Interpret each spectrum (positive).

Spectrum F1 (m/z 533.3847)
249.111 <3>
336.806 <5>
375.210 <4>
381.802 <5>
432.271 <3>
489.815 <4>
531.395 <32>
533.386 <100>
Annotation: Best ion formula, uncertain: C30H54NaO6+. This ion alone may not settle the call. It comes off at 9.5 min.

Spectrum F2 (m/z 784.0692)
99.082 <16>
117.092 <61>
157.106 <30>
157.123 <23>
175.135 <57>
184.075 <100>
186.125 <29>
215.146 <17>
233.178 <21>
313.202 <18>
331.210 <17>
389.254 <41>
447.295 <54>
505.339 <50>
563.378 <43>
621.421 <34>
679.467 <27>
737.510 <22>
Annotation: Low-mass fragments fit 99.082 C6H11O+. No formula scored well. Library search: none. It comes off at 9.6 min.

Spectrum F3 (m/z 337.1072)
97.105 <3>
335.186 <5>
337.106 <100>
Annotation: Best ion formula, uncertain: C18H18NaO5+. This scan alone may not settle the call. It comes off at 9.6 min.

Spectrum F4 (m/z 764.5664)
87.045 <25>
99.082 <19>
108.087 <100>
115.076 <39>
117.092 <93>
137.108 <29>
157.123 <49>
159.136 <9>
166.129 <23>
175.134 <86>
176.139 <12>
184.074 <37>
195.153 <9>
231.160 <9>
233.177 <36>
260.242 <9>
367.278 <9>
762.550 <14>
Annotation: Low-mass fragments fit 137.108 C8H13N2+, 99.082 C6H11O+, 87.045 C4H7O2+. No formula scored well. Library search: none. It comes off at 9.6 min.

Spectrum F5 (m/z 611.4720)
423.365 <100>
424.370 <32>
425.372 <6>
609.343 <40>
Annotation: Ion C39H63O5+, likely [M+H]+ of C39H62O5; structure open. It comes off at 9.7 min.
Peak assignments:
- 423.365 C30H47O+

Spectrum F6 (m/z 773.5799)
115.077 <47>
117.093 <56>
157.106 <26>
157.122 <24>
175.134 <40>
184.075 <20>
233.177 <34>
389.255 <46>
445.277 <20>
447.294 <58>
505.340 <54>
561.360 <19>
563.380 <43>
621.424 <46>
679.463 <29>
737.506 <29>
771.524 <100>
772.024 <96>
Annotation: No formula scored well. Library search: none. It comes off at 9.7 min.

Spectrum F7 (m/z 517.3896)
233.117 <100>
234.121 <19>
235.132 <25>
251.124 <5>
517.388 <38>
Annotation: Ion C30H54NaO5+, likely [M+Na]+ of C30H54O5; structure open. This scan alone may not settle the call. It comes off at 9.7 min.
Peak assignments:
- 251.124 C12H20NaO4+
- 517.388 precursor

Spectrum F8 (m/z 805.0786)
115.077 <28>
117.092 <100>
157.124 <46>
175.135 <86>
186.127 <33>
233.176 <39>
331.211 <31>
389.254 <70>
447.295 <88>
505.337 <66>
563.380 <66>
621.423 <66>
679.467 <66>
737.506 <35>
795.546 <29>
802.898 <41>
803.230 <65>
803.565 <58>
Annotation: Low-mass fragments fit 117.092 C6H13O2+, 115.077 C6H11O2+. No formula scored well. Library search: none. It comes off at 9.8 min.

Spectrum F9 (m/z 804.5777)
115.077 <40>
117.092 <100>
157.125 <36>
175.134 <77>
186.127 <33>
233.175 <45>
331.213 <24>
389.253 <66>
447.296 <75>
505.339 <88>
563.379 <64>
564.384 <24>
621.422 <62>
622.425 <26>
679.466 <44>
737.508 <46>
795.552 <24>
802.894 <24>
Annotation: Low-mass fragments fit 117.092 C6H13O2+. No formula scored well. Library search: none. It comes off at 9.8 min.

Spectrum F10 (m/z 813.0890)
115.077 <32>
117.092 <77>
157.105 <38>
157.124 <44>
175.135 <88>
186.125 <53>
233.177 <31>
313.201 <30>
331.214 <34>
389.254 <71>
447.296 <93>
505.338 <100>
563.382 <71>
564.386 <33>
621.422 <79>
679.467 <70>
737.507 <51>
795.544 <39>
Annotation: No formula scored well. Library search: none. It comes off at 9.8 min.

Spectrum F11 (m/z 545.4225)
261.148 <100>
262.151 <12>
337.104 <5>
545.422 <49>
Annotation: Ion C32H58NaO5+, likely [M+Na]+ of C32H58O5; structure open. It comes off at 9.9 min.
Candidates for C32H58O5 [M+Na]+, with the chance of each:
- CCCCCCCCCCCCCCCCCC(=O)OC1CCC(C)C23OC(C)C(CC(O)C12C)C3O (in silico): 0.04
- CCCCCCCCCCCCCCCCCC(=O)OC1CCC(O)C2CC(=O)OC(C)CCCCC12 (in silico): 0.03
- CCCCCCCCCCCCCCCCCOC1OC2OC3(C)CCC4C(C)CCC(C1C)C24OO3 (in silico): 0.03
- something else: 0.90

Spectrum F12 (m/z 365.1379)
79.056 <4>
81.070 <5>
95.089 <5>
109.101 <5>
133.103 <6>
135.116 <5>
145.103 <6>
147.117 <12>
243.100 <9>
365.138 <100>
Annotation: Best ion formula, uncertain: C20H22NaO5+. This scan alone may not settle the call. It comes off at 9.9 min.
Peak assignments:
- 81.070 C6H9+
- 109.101 C8H13+
- 135.116 C10H15+
- 145.103 C11H13+
- 147.117 C11H15+
- 365.138 precursor

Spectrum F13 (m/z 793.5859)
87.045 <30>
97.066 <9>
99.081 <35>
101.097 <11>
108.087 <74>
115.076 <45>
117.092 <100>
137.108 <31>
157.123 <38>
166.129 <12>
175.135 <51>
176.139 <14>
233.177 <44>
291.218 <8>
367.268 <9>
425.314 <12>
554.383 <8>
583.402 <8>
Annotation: Low-mass fragments fit 137.108 C8H13N2+, 117.092 C6H13O2+, 97.066 C6H9O+, 87.045 C4H7O2+. No formula scored well. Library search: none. It comes off at 9.9 min.

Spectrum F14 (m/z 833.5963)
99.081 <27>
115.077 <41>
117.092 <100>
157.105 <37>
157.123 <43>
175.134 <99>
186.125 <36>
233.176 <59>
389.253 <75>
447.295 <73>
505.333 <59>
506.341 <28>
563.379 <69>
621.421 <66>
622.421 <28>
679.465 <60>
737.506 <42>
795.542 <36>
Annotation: Low-mass fragments fit 117.092 C6H13O2+. No formula scored well. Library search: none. It comes off at 10.0 min.

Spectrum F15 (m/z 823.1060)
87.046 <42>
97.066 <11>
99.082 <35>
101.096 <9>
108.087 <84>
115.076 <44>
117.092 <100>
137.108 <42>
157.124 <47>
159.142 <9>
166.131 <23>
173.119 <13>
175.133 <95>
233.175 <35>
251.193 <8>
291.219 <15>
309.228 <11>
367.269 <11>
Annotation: Low-mass fragments fit 157.124 C9H17O2+, 137.108 C8H13N2+, 87.046 C4H7O2+. No formula scored well. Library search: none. It comes off at 10.0 min.

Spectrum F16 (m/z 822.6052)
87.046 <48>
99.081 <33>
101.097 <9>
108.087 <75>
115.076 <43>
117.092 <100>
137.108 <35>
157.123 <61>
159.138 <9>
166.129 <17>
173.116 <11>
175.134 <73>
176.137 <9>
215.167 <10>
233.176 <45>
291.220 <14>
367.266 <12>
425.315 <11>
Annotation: Low-mass fragments fit 137.108 C8H13N2+, 87.046 C4H7O2+. No formula scored well. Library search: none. It comes off at 10.0 min.

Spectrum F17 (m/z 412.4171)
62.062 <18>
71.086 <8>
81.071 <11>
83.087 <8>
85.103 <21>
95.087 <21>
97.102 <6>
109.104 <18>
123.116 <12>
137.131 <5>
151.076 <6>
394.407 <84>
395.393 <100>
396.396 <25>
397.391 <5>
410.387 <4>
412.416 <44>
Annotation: Precursor loses NH3 to 395.393, H2O to 394.407. Low-mass fragments fit 97.102 C7H13+, 85.103 C6H13+, 83.087 C6H11+, 81.071 C6H9+, 71.086 C5H11+. No formula scored well. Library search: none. It comes off at 10.1 min.

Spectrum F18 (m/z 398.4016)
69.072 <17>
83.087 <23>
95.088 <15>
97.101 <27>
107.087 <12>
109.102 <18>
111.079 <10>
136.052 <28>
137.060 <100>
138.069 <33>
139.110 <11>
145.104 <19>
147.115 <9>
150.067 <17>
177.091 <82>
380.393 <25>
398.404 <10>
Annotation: Best ion formula, uncertain: C25H52NO2+. This scan alone may not settle the call. It comes off at 10.1 min.

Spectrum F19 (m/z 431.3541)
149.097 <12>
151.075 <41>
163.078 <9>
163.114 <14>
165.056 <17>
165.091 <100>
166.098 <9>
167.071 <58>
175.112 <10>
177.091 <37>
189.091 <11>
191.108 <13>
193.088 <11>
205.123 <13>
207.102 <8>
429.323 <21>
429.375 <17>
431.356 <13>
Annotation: Best ion formula, uncertain: C28H47O3+. This scan alone may not settle the call. It comes off at 10.2 min.
Peak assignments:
- 149.097 C10H13O+
- 151.075 C9H11O2+
- 165.091 C10H13O2+
- 167.071 C9H11O3+
- 175.112 C12H15O+
- 177.091 C11H13O2+
- 189.091 C12H13O2+
- 191.108 C12H15O2+
- 205.123 C13H17O2+
- 207.102 C12H15O3+
- 431.356 precursor
Candidates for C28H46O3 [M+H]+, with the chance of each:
- CC1=C(C)C2=C(CCC(C)(CCCC(C)CCCC(C)CCCC(C)C)O2)C(=O)C1=O: 0.07
- CC(=CCC1=C(O)C(C)=C(C)C(=O)C1=O)CCCC(C)CCCC(C)CCCC(C)C: 0.04
- Cc1c(O)cc2c(c1C)OC(C)(CCCC(C)CCCC(C)CCCC(C)C)CC2=O: 0.03
- something else: 0.86

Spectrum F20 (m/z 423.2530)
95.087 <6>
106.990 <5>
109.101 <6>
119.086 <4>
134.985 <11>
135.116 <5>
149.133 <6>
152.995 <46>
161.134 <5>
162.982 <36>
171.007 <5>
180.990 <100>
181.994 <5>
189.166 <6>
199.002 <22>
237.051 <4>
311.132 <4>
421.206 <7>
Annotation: Ion C20H40O7P+, likely [M+H]+ of C20H39O7P; structure open. This scan alone may not settle the call. It comes off at 10.2 min.
Peak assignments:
- 95.087 C7H11+
- 106.990 C2H4O3P+
- 109.101 C8H13+
- 119.086 C9H11+
- 134.985 C3H4O4P+
- 135.116 C10H15+
- 149.133 C11H17+
- 152.995 C3H6O5P+
- 161.134 C12H17+
- 180.990 C4H6O6P+
- 237.051 C8H14O6P+
Candidates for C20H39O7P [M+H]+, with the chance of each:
- dibutyl 2-dibutoxyphosphorylbutanedioate, CCCCOC(=O)CC(C(=O)OCCCC)P(=O)(OCCCC)OCCCC: 0.26
- (1,4-dioctoxy-1,4-dioxobutan-2-yl)phosphonic acid, CCCCCCCCOC(=O)CC(C(=O)OCCCCCCCC)P(=O)(O)O: 0.10
- something else: 0.64

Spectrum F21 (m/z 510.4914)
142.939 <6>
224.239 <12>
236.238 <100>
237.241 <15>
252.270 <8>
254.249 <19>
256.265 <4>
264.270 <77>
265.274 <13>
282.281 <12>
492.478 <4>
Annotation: A weak lead: Cer 32:1;O2, C32H63NO3, [M+H]+. This scan alone may not settle the call. It comes off at 10.3 min.
Peak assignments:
- 224.239 C15H30N+
- 236.238 C16H30N+
- 252.270 C17H34N+
- 254.249 C16H32NO+
- 256.265 C16H34NO+
- 264.270 C18H34N+
- 282.281 C18H36NO+
- 492.478 C32H62NO2+ (loss of H2O)

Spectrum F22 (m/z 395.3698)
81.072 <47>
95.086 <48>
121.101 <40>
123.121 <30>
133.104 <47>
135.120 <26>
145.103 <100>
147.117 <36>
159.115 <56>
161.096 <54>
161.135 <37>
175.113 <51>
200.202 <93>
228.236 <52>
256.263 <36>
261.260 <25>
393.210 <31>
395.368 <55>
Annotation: Best ion formula, uncertain: C29H47+. This scan alone may not settle the call. Some main peaks are unassigned, so the spectrum may be mixed. It comes off at 10.3 min.

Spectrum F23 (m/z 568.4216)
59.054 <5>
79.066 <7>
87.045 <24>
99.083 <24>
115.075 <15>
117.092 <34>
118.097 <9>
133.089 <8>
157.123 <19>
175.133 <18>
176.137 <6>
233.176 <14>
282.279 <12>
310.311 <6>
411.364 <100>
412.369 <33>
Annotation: Low-mass fragments fit 87.045 C4H7O2+. Ranked ion formulas (unconfirmed): C32H58NO7+ (score 0.12, explains 82%). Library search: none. It comes off at 10.3 min.

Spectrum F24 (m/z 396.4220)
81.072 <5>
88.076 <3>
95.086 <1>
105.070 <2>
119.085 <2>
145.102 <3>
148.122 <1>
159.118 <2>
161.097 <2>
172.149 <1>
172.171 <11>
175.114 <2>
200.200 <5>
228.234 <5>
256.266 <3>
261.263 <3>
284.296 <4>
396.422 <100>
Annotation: Best ion formula, uncertain: C26H54NO+. This scan alone may not settle the call. It comes off at 10.3 min.

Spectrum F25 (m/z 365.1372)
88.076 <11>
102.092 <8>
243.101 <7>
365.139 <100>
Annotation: Best ion formula, uncertain: C20H22NaO5+. This scan alone may not settle the call. It comes off at 10.4 min.

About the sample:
Organism or sample type: Homo sapiens
Instrument: maXis
Preparation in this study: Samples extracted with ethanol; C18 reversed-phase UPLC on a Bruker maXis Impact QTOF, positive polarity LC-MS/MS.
Run details: clinical group: healthy late preterm infant; method: C18 RP-UPLC maXis Impact positive mode; material: feces
Keywords: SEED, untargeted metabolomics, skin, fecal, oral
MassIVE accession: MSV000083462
